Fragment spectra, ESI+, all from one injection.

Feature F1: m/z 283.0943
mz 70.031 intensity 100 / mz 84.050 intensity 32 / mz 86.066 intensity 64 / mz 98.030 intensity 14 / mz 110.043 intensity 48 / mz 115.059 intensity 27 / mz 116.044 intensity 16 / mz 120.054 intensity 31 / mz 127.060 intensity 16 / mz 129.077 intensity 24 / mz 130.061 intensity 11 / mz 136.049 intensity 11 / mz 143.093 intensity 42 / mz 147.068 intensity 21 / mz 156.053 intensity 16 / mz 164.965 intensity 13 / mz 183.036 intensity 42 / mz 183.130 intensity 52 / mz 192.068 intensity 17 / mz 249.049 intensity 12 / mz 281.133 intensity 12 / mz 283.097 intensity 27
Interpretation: Small ions: 143.093 C5H11N4O+. Elutes at 1.5 min.

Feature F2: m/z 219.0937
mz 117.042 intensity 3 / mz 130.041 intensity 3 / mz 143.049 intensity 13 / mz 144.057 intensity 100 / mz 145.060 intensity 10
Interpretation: Likely inorganic or metal-containing ion. This scan alone may not settle the call. Elutes at 1.7 min.

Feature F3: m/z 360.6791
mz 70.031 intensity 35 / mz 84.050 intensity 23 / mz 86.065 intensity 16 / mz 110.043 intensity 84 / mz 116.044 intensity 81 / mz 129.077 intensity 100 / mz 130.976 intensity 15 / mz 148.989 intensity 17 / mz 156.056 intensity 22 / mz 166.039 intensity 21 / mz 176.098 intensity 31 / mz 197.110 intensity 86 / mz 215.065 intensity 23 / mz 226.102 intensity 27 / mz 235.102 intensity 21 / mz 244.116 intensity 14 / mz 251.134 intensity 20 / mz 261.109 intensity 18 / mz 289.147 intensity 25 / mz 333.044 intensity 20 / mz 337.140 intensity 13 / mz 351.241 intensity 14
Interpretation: Small ions: 156.056 C9H6N3+. Elutes at 1.7 min.

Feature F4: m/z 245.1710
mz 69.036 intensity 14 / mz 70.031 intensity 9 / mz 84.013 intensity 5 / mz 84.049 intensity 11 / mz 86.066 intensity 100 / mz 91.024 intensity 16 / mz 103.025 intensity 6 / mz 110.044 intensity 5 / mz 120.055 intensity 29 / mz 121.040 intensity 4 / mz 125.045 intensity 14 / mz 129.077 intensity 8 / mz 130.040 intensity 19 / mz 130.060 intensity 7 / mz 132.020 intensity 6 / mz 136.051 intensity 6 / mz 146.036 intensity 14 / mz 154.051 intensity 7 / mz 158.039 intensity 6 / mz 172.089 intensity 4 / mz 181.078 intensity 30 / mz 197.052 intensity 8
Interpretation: Unassigned. Elutes at 1.8 min.

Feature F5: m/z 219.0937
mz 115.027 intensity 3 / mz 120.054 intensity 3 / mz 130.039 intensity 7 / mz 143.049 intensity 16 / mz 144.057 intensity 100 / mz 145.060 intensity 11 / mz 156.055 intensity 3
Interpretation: Likely inorganic or metal-containing ion. This scan alone may not settle the call. Elutes at 1.8 min.

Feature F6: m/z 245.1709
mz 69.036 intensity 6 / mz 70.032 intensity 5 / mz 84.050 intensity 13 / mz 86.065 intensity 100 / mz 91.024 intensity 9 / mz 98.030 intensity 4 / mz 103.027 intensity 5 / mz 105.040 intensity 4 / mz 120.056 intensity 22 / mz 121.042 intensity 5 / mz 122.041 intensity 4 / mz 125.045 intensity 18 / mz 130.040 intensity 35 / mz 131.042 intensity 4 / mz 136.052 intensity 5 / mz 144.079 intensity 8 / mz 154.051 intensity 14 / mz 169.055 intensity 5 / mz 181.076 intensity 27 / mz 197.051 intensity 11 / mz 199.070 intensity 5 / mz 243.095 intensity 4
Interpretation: Not annotated. Elutes at 1.8 min.

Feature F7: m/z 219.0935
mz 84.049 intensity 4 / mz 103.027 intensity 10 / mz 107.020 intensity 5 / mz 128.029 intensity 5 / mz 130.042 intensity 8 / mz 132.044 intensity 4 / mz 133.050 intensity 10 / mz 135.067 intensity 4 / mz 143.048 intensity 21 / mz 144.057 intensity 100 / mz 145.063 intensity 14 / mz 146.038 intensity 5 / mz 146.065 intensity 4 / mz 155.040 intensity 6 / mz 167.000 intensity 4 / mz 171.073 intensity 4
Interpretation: Likely inorganic or metal-containing ion. This scan alone may not settle the call. Elutes at 1.8 min.

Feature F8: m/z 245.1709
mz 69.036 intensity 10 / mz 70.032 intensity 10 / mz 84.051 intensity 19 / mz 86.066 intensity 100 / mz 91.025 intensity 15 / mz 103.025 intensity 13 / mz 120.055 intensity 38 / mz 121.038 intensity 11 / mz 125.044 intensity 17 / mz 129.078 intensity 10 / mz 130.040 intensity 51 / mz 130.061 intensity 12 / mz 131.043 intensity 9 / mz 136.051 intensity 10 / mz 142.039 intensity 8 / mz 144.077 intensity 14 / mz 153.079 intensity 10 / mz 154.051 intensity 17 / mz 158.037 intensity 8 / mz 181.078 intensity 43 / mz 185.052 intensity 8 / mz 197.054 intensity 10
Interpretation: Small ions: 144.077 C5H10N3O2+. Elutes at 1.8 min.

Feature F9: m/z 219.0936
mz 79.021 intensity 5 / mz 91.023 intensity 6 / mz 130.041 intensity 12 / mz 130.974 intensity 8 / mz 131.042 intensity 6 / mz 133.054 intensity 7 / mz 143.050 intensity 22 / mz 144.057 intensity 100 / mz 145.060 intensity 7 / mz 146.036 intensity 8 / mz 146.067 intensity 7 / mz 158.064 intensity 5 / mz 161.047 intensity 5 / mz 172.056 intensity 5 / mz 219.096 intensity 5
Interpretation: Likely inorganic or metal-containing ion. This scan alone may not settle the call. Elutes at 1.8 min.

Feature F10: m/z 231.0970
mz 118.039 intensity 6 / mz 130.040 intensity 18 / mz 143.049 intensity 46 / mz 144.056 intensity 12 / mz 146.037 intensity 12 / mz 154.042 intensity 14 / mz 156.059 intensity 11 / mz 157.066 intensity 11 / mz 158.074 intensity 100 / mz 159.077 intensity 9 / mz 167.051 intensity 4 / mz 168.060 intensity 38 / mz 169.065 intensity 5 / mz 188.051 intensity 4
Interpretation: No annotation. Elutes at 1.8 min.

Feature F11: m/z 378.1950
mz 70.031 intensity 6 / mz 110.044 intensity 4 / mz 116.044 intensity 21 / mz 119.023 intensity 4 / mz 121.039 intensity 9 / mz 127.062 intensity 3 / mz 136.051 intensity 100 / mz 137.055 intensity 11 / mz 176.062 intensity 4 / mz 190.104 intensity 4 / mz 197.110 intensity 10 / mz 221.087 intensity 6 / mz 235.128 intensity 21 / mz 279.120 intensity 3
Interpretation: Reads as magnesium adduct ion (MgC11H31N4O7Na+). Elutes at 1.9 min.

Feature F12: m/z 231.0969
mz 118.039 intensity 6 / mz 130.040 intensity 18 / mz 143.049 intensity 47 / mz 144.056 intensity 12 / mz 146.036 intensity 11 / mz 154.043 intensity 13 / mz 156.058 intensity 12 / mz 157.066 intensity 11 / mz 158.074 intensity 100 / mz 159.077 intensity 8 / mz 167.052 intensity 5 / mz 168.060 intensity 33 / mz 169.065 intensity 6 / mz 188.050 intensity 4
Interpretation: No confident match or formula. Elutes at 1.9 min.

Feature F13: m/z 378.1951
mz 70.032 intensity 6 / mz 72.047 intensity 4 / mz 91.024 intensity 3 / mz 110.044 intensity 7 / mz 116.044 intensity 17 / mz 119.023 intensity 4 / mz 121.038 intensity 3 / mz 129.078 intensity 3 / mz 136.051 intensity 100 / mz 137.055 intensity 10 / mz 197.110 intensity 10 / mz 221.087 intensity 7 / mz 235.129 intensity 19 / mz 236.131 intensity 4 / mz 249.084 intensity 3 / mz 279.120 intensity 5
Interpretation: Reads as magnesium adduct ion (MgC11H31N4O7Na+). Elutes at 1.9 min.

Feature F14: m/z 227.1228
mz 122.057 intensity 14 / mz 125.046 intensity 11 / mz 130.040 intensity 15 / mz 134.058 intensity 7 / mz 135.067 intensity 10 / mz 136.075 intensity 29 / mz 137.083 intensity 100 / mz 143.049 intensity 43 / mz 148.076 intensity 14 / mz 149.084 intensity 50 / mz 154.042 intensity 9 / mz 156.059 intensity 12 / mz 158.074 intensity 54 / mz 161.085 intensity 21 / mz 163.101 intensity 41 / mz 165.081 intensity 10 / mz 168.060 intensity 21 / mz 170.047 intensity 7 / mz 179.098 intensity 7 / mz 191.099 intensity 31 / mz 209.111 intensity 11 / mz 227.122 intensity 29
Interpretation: Losses from the precursor: H2O to 209.111. Elutes at 1.9 min.

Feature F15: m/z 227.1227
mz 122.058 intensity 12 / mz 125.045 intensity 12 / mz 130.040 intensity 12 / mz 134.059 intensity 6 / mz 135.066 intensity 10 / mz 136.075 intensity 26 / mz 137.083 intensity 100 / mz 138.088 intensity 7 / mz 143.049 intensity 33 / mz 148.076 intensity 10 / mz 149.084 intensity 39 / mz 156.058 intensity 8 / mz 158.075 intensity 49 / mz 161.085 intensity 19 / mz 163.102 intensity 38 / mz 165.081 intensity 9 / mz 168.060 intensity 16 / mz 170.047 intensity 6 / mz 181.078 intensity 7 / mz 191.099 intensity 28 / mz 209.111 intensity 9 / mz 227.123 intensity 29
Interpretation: No annotation. Elutes at 2.0 min.

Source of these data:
Source given for the study: Skin microbe isolates
MS platform: impact HD
Preparation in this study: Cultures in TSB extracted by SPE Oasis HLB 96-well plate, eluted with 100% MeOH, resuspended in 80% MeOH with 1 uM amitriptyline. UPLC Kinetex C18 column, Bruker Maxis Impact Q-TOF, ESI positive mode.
Setting: human skin isolate
Medium: TSB
Extract: SPE HLB, 100% MeOH elution
Material: culture extract of skin isolate
Project: Human Skin Microbiome Isolates
Tags: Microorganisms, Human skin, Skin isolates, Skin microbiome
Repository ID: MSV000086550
